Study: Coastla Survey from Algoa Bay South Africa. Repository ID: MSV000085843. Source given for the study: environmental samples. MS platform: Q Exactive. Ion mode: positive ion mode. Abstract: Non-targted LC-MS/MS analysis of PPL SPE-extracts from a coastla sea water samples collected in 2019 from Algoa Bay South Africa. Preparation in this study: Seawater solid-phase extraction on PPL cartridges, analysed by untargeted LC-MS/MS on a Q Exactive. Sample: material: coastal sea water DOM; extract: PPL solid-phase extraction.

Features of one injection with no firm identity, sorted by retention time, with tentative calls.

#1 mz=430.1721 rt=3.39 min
strong (>30%): 331.1171 [C18H19O6+ (CH9NO4 lost)] 349.1267 367.1409 [C18H23O8+ (CH5NO2 lost)] 377.1188 377.1666 395.1319 412.1508 413.1451 [C19H25O10+ (NH3 lost)]
medium (5-30%): 109.0650 [C7H9O+] 111.0440 [C6H7O2+] 123.0806 125.0602 [C7H9O2+] 151.0755 [C9H11O2+] 163.0755 [C10H11O2+] 173.0963 175.0755 [C11H11O2+] 189.0895 199.1125 [C14H15O+] 201.0913 [C13H13O2+] 215.1072 [C14H15O2+] 271.0957 303.1232 [C17H19O5+] 307.1181 [C16H19O6+] 313.1427 321.1328 [C17H21O6+] 359.1101 359.1491 395.1714
Identity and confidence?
Ion C19H28NO10+, likely [M+NH4]+ of C19H24O10; structure open.

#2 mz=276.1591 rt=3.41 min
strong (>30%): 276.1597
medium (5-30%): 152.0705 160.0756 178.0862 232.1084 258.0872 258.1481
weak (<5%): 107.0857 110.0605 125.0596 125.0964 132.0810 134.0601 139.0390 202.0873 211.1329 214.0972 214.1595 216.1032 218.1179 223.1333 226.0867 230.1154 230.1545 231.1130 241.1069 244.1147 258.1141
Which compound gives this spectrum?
Ion formula C16H22NO3+; adduct and structure open.

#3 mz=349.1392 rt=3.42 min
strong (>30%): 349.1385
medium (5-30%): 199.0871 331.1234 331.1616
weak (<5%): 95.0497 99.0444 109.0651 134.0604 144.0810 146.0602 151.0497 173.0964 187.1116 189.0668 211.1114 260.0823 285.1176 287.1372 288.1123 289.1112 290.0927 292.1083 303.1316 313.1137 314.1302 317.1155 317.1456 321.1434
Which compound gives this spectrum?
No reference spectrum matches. No confident formula. Precursor loses C8H13NO5 to 146.0602. Low-mass fragments fit 144.0810 C10H10N+, 109.0651 C7H9O+, 99.0444 C5H7O2+, 95.0497 C6H7O+.

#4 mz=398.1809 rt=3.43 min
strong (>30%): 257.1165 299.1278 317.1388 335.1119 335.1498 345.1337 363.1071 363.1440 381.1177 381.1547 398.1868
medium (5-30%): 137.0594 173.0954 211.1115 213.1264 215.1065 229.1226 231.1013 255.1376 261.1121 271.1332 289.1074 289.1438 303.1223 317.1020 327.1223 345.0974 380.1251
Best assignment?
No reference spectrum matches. No confident formula. Precursor loses NH3 to 381.1547, H2O + NH3 to 363.1440.

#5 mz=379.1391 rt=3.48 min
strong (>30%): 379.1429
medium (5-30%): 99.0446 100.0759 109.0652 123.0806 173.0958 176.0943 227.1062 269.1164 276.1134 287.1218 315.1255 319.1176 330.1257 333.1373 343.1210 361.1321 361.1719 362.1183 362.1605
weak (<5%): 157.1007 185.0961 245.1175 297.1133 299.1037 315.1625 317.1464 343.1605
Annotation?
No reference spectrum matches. No confident formula. Low-mass fragments fit 109.0652 C7H9O+, 100.0759 C5H10NO+, 99.0446 C5H7O2+.

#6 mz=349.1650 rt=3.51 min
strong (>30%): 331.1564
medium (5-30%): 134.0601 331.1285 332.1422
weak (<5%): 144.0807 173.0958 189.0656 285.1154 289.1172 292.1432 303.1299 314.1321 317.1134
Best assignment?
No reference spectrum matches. Candidate ion formulas, none certain: C20H21N4O2+ (score 0.86, explains 60%). If right, neutral C20H20N4O2, [M+H]+. If C20H21N4O2+: fragment formulas: 331.1564 C20H19N4O+, 134.0601 C8H8NO+. Precursor loses H2O to 331.1564.

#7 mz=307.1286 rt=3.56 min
strong (>30%): 289.1175 289.1542 307.1280 [C15H19N2O5+ (precursor)]
medium (5-30%): 95.0494 [C6H7O+] 109.0651 [C7H9O+] 131.0853 [C10H11+] 135.0809 145.1015 159.0806 [C11H11O+] 173.0960 187.1118 201.0897 215.1077 [C14H15O2+ (CH4N2O3 lost)] 216.0661 [C12H10NO3+ (C3H9NO2 lost)] 231.1142 [C13H15N2O2+ (C2H4O3 lost)] 243.1120 243.1394 245.1316 247.1076 [C13H15N2O3+ (C2H4O2 lost)] 261.1220 262.1042 263.0785 [C13H13NO5+•] 263.1391 [C14H19N2O3+ (CO2 lost)] 271.1053 275.1034 [C14H15N2O4+ (CH4O lost)] 275.1396 290.1057 290.1401
Best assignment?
Ion formula C15H19N2O5+; adduct and structure open. This scan alone may not settle the call.

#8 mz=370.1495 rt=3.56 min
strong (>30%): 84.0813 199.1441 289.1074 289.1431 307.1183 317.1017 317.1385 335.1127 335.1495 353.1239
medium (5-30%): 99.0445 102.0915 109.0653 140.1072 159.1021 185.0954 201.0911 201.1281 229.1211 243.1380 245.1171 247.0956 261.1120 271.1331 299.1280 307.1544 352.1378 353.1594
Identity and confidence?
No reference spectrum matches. No confident formula. Precursor loses NH3 to 353.1239, H2O + NH3 to 335.1127. Low-mass fragments fit 159.1021 C8H15O3+, 140.1072 C8H14NO+, 109.0653 C7H9O+, 102.0915 C5H12NO+, 99.0445 C5H7O2+, 84.0813 C5H10N+. Commonly read as 84.0813 (lysine or pipecolate immonium), though other structures fit.

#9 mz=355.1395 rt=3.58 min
strong (>30%): 355.1381 [C17H23O8+ (precursor)]
medium (5-30%): 95.0499 [C6H7O+] 99.0446 [C5H7O2+] 109.0653 [C7H9O+] 123.0804 125.0601 [C7H9O2+] 145.1012 147.0802 [C10H11O+] 151.0754 [C9H11O2+] 159.1171 161.0958 173.0960 177.0909 [C11H13O2+] 187.1122 189.0904 192.0764 203.1061 231.1006 245.1163 273.1124 [C16H17O4+ (CH6O4 lost)] 291.1216 292.1216 319.1188 [C17H19O6+ (2 H2O lost)] 320.1158 337.1315 337.1743 338.1259 338.1638
What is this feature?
Ion formula probably C17H23O8+.

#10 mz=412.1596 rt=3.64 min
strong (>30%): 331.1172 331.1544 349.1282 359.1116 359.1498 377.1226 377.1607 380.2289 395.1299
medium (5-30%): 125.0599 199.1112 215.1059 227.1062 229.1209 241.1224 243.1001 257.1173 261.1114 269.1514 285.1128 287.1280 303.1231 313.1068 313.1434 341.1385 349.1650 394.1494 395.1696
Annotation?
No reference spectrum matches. No confident formula. Precursor loses H2O to 394.1494. Low-mass fragments fit 125.0599 C7H9O2+.

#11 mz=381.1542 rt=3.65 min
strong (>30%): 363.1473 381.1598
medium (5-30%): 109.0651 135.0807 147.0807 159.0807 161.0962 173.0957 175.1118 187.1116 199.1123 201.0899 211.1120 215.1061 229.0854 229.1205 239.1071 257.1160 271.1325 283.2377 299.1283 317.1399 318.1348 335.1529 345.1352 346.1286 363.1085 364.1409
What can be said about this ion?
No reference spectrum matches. No confident formula. Precursor loses 2 H2O to 345.1352, CH2O2 + H2O to 317.1399. Low-mass fragments fit 109.0651 C7H9O+.

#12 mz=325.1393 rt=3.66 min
strong (>30%): 191.0815 [C10H11N2O2+] 307.1293 [C15H19N2O5+ (H2O lost)]
medium (5-30%): 81.0341 [C5H5O+] 99.0445 [C5H7O2+] 175.0873 [C10H11N2O+] 188.0341 307.1671 325.1363 [C15H21N2O6+ (precursor)]
weak (<5%): 173.0956 289.1130
Annotation?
Likely Quinoxalinedione + 2Methyl +, Cc1cc2[nH]c(=O)c(=O)n(CC(O)C(O)C(O)CO)c2cc1C or a close isomer (C15H20N2O6, [M+H]+).
Structure candidates for C15H20N2O6 [M+H]+, most likely first: Quinoxalinedione + 2Methyl +, Cc1cc2[nH]c(=O)c(=O)n(CC(O)C(O)C(O)CO)c2cc1C (26%); not listed (74%)

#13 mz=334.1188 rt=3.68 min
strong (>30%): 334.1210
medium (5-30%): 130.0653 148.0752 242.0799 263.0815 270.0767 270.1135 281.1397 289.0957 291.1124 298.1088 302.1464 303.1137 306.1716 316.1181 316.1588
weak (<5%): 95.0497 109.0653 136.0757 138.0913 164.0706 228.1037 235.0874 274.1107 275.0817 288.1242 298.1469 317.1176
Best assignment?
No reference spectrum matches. No confident formula. Low-mass fragments fit 136.0757 C8H10NO+, 130.0653 C9H8N+, 109.0653 C7H9O+, 95.0497 C6H7O+. Commonly read as 136.0757 (tyrosine immonium), 130.0653 (indole methylene), though other structures fit.

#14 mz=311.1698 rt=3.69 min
strong (>30%): 117.0549 [C5H9O3+]
medium (5-30%): 89.0602 [C4H9O2+] 124.0758 133.0860 161.0964 173.0961 187.1121 293.1025 293.1456
weak (<5%): 87.0445 [C4H7O2+] 107.0860 109.0652 123.0806 145.1011 149.0962 161.0813 [C7H13O4+] 163.0750 177.0905 [C11H13O2+] 205.0846 209.1160 215.1067 229.1212 233.1139 247.0946 247.1320 275.1288 279.1341 294.1364
Which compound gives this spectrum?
Tentatively COC(=O)COCCOCCOCCOCCOCCO or a related isomer (C13H26O8, [M+H]+).
Structure candidates for C13H26O8 [M+H]+, most likely first: COC(=O)COCCOCCOCCOCCOCCO (21%); not listed (79%)

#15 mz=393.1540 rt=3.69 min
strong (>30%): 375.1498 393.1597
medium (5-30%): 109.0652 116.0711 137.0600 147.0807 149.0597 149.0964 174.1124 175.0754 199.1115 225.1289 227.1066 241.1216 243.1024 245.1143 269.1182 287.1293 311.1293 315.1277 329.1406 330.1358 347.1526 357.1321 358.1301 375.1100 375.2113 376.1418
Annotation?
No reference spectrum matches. No confident formula. Low-mass fragments fit 116.0711 C5H10NO2+, 109.0652 C7H9O+.

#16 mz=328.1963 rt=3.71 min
strong (>30%): 117.0549 [C5H9O3+]
medium (5-30%): 89.0602 [C4H9O2+] 133.0860 161.0810 [C7H13O4+] 293.1022 293.1382 311.1140 311.1723
weak (<5%): 87.0445 [C4H7O2+] 177.1121 [C8H17O4+] 247.0970 247.1325 265.1063 275.1277
Identity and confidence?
Tentatively COC(=O)COCCOCCOCCOCCOCCO or a related isomer (C13H26O8, [M+NH4]+).
Structure candidates for C13H26O8 [M+NH4]+, most likely first: COC(=O)COCCOCCOCCOCCOCCO (24%); not listed (76%)

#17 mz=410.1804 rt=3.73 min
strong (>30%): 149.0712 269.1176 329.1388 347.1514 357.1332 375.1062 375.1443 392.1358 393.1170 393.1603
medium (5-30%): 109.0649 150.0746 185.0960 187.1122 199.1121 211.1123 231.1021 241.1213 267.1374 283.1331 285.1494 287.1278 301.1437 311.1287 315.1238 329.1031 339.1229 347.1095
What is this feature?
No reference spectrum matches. No confident formula. Precursor loses H2O + NH3 to 375.1443. Low-mass fragments fit 109.0649 C7H9O+.

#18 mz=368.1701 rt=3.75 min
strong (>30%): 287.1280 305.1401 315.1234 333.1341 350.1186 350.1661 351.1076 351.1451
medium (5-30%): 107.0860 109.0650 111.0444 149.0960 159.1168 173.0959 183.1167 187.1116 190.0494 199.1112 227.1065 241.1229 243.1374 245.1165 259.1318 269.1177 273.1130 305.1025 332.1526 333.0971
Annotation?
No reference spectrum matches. Candidate ion formulas, none certain: C18H26NO7+ (score 0.66, explains 68%). If right, neutral C18H22O7, [M+NH4]+. If C18H26NO7+: assigned ions: 351.1451 C18H23O7+, 333.1341 C18H21O6+, 315.1234 C18H19O5+, 305.1401 C17H21O5+, 305.1025 C16H17O6+, 287.1280 C17H19O4+, 273.1130 C16H17O4+, 269.1177 C17H17O3+, 241.1229 C16H17O2+, 227.1065 C15H15O2+, 199.1112 C14H15O+, 190.0494 C10H8NO3+, 183.1167 C14H15+, 111.0444 C6H7O2+, 109.0650 C7H9O+, 107.0860 C8H11+. Precursor loses NH3 to 351.1451, H2O + NH3 to 333.1341.

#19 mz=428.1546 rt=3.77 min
strong (>30%): 155.0338 [C7H7O4+] 329.1389 347.1122 [C18H19O7+ (CH7NO3 lost)] 347.1496 357.1339 365.1228 [C18H21O8+ (CH5NO2 lost)] 365.1609 375.1062 375.1443 393.1169 393.1549 411.1287 [C19H23O10+ (NH3 lost)] 411.1691
medium (5-30%): 109.0651 [C7H9O+] 111.0442 [C6H7O2+] 173.0957 187.1121 199.1120 [C14H15O+] 231.1015 [C14H15O3+] 241.1208 245.1167 257.1165 283.1330 [C18H19O3+] 287.1285 [C17H19O4+] 301.1438 [C18H21O4+] 311.1284 319.1176 [C17H19O6+] 333.1339 [C18H21O6+ (CH5NO4 lost)]
Annotation?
Ion formula C19H26NO10+; adduct and structure open.
